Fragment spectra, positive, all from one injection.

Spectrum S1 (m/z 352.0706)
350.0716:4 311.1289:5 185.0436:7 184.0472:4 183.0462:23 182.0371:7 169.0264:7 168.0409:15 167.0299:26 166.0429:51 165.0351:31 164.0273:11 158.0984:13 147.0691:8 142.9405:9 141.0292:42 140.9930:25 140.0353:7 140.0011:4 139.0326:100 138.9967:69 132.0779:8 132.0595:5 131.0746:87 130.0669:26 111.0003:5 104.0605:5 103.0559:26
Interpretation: By mass alone: 168.0409 C6H6N3O3+, 158.0984 C11H12N+, 130.0669 C9H8N+, 103.0559 C8H7+. Often a marker: 130.0669 (indole methylene); isomers are possible. Formula: undetermined. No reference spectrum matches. Elutes at 5.8 min.

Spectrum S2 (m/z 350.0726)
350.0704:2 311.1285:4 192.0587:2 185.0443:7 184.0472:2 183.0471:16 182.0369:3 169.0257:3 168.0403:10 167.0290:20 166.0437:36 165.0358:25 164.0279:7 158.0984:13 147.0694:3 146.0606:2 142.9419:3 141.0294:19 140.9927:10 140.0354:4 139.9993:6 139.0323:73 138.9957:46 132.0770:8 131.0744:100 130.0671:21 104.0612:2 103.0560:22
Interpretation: By mass alone: 158.0984 C11H12N+, 141.0294 C5H5N2O3+, 130.0671 C9H8N+, 103.0560 C8H7+. Often a marker: 130.0671 (indole methylene); isomers are possible. Formula: undetermined. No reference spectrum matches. Elutes at 5.9 min.

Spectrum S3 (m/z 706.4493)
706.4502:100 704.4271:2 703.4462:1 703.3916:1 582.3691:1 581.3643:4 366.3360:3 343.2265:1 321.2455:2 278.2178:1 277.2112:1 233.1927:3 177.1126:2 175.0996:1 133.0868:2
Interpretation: Candidate ion formulas, none certain: C37H66NNaO8P+, score 0.17. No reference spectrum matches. Elutes at 7.2 min.

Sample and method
Species: Homo sapiens
MS platform: maXis
Preparation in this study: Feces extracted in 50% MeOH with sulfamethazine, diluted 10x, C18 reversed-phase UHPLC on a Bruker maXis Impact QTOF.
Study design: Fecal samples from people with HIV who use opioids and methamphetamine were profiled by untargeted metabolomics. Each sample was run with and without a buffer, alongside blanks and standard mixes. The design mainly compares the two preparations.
Extract: 50% methanol
Treatment: no buffer
Clinical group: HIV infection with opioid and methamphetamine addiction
Material: feces
Method: C18 RP-UHPLC, Bruker maXis Impact
Data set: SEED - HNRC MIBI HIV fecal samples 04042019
Keywords: CMI, SEED, HIV, fecal, Human
Repository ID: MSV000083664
